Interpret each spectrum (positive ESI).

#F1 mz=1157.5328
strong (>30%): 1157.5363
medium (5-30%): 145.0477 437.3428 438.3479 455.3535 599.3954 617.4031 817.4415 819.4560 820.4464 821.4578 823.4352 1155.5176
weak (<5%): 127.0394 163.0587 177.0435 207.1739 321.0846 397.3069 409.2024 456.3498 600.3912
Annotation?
Ion C54H86NaO25+, likely [M+Na]+ of C54H86O25; structure open. Another ion of the same compound would help confirm this. Confidence 0.90. RT 5.2 min.
Assigned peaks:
127.0394 C6H7O3+
145.0477 C4H10NaO4+
207.1739 C14H23O+
397.3069 C25H42NaO2+
409.2024 C25H29O5+
437.3428 C30H45O2+
455.3535 C30H47O3+
820.4464 C40H68O17+•
823.4352 C39H67O18+
1157.5363 precursor

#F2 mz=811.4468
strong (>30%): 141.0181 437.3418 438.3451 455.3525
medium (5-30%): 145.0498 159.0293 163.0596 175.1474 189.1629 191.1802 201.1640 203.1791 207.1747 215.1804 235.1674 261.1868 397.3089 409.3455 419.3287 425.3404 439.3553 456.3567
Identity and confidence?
[M+H]+ of C42H66O15; a weak lead is CC1(C)CCC2(C(=O)O)CCC3(C)C(=CCC4C5(C)CCC(OC6OC(C(=O)O)C(O)C(O)C6OC6OC(CO)C(O)C(O)C6O)C(C)(CO)C5CCC43C)C2C1 or something close to it. Confidence 0.52. RT 5.3 min.
Assigned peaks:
141.0181 C6H5O4+
145.0498 C6H9O4+
159.0293 C6H7O5+
163.0596 C6H11O5+
175.1474 C13H19+
189.1629 C14H21+
191.1802 C14H23+
201.1640 C15H21+
203.1791 C15H23+
207.1747 C14H23O+
215.1804 C16H23+
397.3089 C27H41O2+
409.3455 C29H45O+
425.3404 C29H45O2+
437.3418 C30H45O2+
455.3525 C30H47O3+
Ranked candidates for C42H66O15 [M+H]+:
Azukisaponin III, CC1(C(=O)O)CCC2(C)CCC3(C)C(=CCC4C5(C)CCC(OC6OC(C(=O)O)C(O)C(O)C6OC6OC(CO)C(O)C(O)C6O)C(C)(CO)C5CCC43C)C2C1 0.08
Spinasaponin B, CC1(C)CCC2(C(=O)O)CCC3(C)C(=CCC4C5(C)CCC(OC6OC(C(=O)O)C(O)C(OC7OC(CO)C(O)C(O)C7O)C6O)C(C)(CO)C5CCC43C)C2C1 0.05
CC1(C)CCC2(C(=O)O)CCC3(C)C(=CCC4C5(C)CCC(OC6OC(C(=O)O)C(O)C(O)C6OC6OC(CO)C(O)C(O)C6O)C(C)(CO)C5CCC43C)C2C1 0.03
none of these 0.84

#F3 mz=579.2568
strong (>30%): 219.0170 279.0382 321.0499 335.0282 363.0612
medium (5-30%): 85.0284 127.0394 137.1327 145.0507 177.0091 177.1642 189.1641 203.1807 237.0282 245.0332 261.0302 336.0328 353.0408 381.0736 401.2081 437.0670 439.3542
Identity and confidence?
By mass alone: 145.0507 C7H5N4+, 137.1327 C10H17+, 127.0394 C6H7O3+, 85.0284 C4H5O2+. Formula: undetermined. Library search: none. RT 5.4 min.

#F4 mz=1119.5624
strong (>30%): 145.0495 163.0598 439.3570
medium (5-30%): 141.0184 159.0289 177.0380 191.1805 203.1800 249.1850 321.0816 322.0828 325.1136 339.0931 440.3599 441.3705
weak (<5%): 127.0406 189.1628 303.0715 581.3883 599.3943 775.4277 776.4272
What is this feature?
Ion C54H87O24+, likely [M+H]+ of C54H86O24; structure open. Class: Prenol lipids. Confidence 0.91. RT 5.4 min.
Assigned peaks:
141.0184 C6H5O4+
145.0495 C6H9O4+
159.0289 C6H7O5+
163.0598 C6H11O5+
203.1800 C15H23+
249.1850 C16H25O2+
303.0715 C12H15O9+
321.0816 C12H17O10+
325.1136 C12H21O10+
339.0931 C12H19O11+
439.3570 C30H47O2+
775.4277 C42H63O13+
Ranked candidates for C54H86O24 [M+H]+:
Calendulaglycoside A, CC1(C)CCC2(C(=O)OC3OC(CO)C(O)C(O)C3O)CCC3(C)C(=CCC4C5(C)CCC(OC6OC(C(=O)O)C(O)C(OC7OC(CO)C(O)C(O)C7O)C6OC6OC(CO)C(O)C(O)C6O)C(C)(C)C5CCC43C)C2C1 0.06
CC1(C)CCC2(C(=O)OC3OC(CO)C(O)C(O)C3O)CCC3(C)C(=CCC4C5(C)CCC(OC6OC(C(=O)O)C(OC7OC(CO)C(O)C(O)C7O)C(O)C6OC6OC(CO)C(O)C(O)C6O)C(C)(C)C5CCC43C)C2C1 0.04
Sandrosaponin IX, CC1(C)CCC2(C(=O)OC3OC(CO)C(O)C(O)C3O)CCC3(C)C(=CCC4C5(C)CCC(OC6OC(C(=O)O)C(O)C(O)C6OC6OC(CO)C(O)C(O)C6OC6OC(CO)C(O)C(O)C6O)C(C)(C)C5CCC43C)C2C1 0.03
none of these 0.87

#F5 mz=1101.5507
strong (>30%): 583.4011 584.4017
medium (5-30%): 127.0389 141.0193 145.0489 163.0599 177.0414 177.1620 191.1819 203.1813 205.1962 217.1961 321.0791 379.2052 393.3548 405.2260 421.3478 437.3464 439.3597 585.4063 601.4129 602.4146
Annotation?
Tentative composition C54H85O23+. A better scan would help confirm this. Some main peaks are unassigned, so the spectrum may be mixed. RT 5.5 min.

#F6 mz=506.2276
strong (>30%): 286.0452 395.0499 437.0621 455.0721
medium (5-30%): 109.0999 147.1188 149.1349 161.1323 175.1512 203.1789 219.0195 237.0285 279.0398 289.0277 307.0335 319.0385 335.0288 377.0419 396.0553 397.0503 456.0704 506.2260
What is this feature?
By mass alone: 161.1323 C12H17+. Formula: undetermined. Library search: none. RT 5.6 min.

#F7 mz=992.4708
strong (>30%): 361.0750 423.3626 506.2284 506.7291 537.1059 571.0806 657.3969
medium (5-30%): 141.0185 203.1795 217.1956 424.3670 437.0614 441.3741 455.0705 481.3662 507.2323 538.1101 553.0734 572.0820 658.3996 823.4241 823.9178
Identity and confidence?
By mass alone: 141.0185 C6H5O4+. Formula: undetermined. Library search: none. RT 5.6 min.

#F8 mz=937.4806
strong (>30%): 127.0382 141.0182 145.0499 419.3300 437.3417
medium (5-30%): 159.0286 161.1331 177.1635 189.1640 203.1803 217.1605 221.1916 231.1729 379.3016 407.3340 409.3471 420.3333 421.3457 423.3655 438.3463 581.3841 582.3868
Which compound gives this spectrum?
Tentative composition C48H73O18+. Confidence 0.81. RT 5.6 min.
Assigned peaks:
127.0382 C6H7O3+
141.0182 C6H5O4+
145.0499 C6H9O4+
159.0286 C6H7O5+
161.1331 C12H17+
177.1635 C13H21+
189.1640 C14H21+
203.1803 C15H23+
409.3471 C29H45O+
419.3300 C30H43O+
421.3457 C30H45O+
437.3417 C30H45O2+
581.3841 C36H53O6+

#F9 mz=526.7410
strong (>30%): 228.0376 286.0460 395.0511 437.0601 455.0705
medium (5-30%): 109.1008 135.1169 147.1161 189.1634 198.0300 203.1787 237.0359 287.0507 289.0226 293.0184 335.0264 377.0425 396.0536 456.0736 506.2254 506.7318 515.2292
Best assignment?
By mass alone: 135.1169 C10H15+, 109.1008 C8H13+. Formula: undetermined. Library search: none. RT 5.7 min.

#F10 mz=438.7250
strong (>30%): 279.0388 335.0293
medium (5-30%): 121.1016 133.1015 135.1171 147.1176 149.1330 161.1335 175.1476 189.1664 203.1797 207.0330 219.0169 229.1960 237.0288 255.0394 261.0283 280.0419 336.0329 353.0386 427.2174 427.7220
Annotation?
By mass alone: 149.1330 C11H17+, 135.1171 C10H15+, 133.1015 C10H13+, 121.1016 C9H13+. Formula: undetermined. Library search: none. RT 5.9 min.

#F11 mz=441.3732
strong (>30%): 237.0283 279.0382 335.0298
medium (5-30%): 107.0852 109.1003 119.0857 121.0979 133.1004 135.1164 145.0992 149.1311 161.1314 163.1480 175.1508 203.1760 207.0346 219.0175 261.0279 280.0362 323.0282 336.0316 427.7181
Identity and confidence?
Tentative composition C30H49O2+. Some main peaks are unassigned, so the spectrum may be mixed. RT 6.0 min.

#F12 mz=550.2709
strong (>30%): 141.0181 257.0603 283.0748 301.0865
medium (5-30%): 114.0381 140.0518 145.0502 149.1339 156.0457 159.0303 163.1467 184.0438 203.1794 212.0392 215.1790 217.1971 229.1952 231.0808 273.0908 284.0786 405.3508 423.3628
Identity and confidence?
Formula: undetermined. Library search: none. RT 6.0 min.

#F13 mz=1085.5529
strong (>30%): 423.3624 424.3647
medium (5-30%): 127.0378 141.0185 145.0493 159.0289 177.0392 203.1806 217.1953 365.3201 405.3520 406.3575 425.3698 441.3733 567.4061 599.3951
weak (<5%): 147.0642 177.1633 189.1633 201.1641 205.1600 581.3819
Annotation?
[M+H]+ of C54H84O22; a weak lead is CC1=C(O)C(=O)CC(OC2CC(C)(C)CC3C4=CCC5C6(C)CCC(OC7OC(C(=O)O)C(O)C(O)C7OC7OC(CO)C(O)C(O)C7OC7OC(CO)C(O)C(O)C7O)C(C)(CO)C6CCC5(C)C4(C)CCC23C)O1 or something close to it. Class: Prenol lipids. Confidence 0.69. RT 6.1 min.
Assigned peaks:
141.0185 C6H5O4+
145.0493 C6H9O4+
159.0289 C6H7O5+
177.0392 C6H9O6+
177.1633 C13H21+
201.1641 C15H21+
217.1953 C16H25+
365.3201 C27H41+
405.3520 C30H45+
423.3624 C30H47O+
441.3733 C30H49O2+
599.3951 C36H55O7+
Ranked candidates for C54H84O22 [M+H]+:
CC1=C(O)C(=O)CC(OC2CC(C)(C)CC3C4=CCC5C6(C)CCC(OC7OC(C(=O)O)C(O)C(O)C7OC7OC(CO)C(O)C(O)C7OC7OC(CO)C(O)C(O)C7O)C(C)(CO)C6CCC5(C)C4(C)CCC23C)O1 0.69
CC1=C(O)C(=O)CC(OC23CCC(C)(C)CC2C2=CCC4C5(C)CCC(OC6OC(C(=O)O)C(O)C(O)C6OC6OC(CO)C(O)C(O)C6OC6OC(CO)C(O)C(O)C6O)C(C)(CO)C5CCC4(C)C2(C)CC3C)O1 0.07
none of these 0.24

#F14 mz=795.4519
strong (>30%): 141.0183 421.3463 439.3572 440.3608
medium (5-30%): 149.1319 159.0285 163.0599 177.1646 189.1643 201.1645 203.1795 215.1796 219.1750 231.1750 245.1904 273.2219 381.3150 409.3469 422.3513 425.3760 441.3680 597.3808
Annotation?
Likely CC1(C)CC(=O)C2(C)CCC3(C)C(=CCC4C5(C)CCC(OC6OC(C(=O)O)C(O)C(O)C6OC6OC(CO)C(O)C(O)C6O)C(C)(CO)C5CCC43C)C2C1 or a close isomer (C42H66O14, [M+H]+). Confidence 0.87. RT 6.1 min.
Assigned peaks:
141.0183 C6H5O4+
149.1319 C11H17+
159.0285 C6H7O5+
163.0599 C6H11O5+
177.1646 C13H21+
189.1643 C14H21+
201.1645 C15H21+
203.1795 C15H23+
215.1796 C16H23+
219.1750 C15H23O+
231.1750 C16H23O+
245.1904 C17H25O+
273.2219 C19H29O+
381.3150 C27H41O+
409.3469 C29H45O+
421.3463 C30H45O+
439.3572 C30H47O2+
597.3808 C36H53O7+

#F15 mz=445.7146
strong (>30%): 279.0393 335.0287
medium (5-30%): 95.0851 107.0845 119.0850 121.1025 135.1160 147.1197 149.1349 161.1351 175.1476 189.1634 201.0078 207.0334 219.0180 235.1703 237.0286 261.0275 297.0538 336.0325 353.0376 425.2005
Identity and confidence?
By mass alone: 119.0850 C9H11+, 95.0851 C7H11+. Formula: undetermined. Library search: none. RT 6.2 min.

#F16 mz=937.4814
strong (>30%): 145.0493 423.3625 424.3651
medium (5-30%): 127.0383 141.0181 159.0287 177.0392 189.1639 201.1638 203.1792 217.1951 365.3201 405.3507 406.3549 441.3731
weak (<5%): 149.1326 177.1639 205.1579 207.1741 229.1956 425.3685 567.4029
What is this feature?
Ion C48H73O18+, likely [M+H]+ of C48H72O18; structure open. Confidence 0.73. RT 6.2 min.
Assigned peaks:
127.0383 C6H7O3+
141.0181 C6H5O4+
145.0493 C6H9O4+
159.0287 C6H7O5+
177.0392 C6H9O6+
189.1639 C14H21+
201.1638 C15H21+
203.1792 C15H23+
205.1579 C14H21O+
217.1951 C16H25+
365.3201 C27H41+
405.3507 C30H45+
423.3625 C30H47O+
441.3731 C30H49O2+
567.4029 C36H55O5+
Ranked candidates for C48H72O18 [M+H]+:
CC1=C(O)C(=O)CC(OC2CC(C)(C)CC3C4=CCC5C6(C)CCC(OC7OC(C(=O)O)C(O)C(O)C7OC7OC(C(=O)O)C(O)C(O)C7O)C(C)(CO)C6CCC5(C)C4(C)CCC23C)O1 0.11
none of these 0.89

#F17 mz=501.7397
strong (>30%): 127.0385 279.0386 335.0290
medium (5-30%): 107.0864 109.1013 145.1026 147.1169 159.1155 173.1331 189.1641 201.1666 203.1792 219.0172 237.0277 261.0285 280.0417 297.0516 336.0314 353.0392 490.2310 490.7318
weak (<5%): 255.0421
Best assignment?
By mass alone: 173.1331 C13H17+, 147.1169 C11H15+, 109.1013 C8H13+. Formula: undetermined. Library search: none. RT 6.3 min.

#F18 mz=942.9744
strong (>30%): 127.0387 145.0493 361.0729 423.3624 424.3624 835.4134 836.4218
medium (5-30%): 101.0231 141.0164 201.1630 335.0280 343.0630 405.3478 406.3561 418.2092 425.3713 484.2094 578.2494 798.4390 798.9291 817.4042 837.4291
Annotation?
By mass alone: 127.0387 C6H7O3+, 101.0231 C4H5O3+. Formula: undetermined. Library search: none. RT 6.3 min.

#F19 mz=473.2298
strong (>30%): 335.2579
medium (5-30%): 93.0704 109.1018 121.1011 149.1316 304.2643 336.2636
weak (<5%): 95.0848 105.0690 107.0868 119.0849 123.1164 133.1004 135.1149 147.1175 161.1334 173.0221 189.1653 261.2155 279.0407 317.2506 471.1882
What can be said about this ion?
By mass alone: 121.1011 C9H13+, 93.0704 C7H9+. Formula: undetermined. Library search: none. RT 6.5 min.

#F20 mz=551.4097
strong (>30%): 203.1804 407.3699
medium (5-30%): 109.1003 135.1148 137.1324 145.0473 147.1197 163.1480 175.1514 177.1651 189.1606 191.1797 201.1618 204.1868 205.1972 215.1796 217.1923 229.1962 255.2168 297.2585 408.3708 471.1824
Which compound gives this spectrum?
By mass alone: 163.1480 C12H19+, 137.1324 C10H17+. Formula: undetermined. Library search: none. RT 6.5 min.

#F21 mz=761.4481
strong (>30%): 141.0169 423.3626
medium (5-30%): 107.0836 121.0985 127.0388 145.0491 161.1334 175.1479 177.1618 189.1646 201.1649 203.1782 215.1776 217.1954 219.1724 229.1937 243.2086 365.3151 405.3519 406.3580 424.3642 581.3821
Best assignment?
By mass alone: 127.0388 C6H7O3+. Formula: undetermined. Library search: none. RT 6.7 min.

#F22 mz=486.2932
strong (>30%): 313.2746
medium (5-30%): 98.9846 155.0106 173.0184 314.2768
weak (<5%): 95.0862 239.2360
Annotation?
Probably LPG 16:0, C22H45O9P, as [M+H]+. The selected precursor is its M+1 isotope peak. Confidence 0.72. RT 7.2 min.

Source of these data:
Source given for the study: food metagenome
Instrument: maXis
Preparation in this study: Standard ethanol extraction; C18 reversed-phase UHPLC; Bruker maXis Impact QTOF, positive polarity LC-MS/MS.
Method: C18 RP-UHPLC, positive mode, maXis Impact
Extract: ethanol
Project: GFOP - Food - Plate11 grain nut
Repository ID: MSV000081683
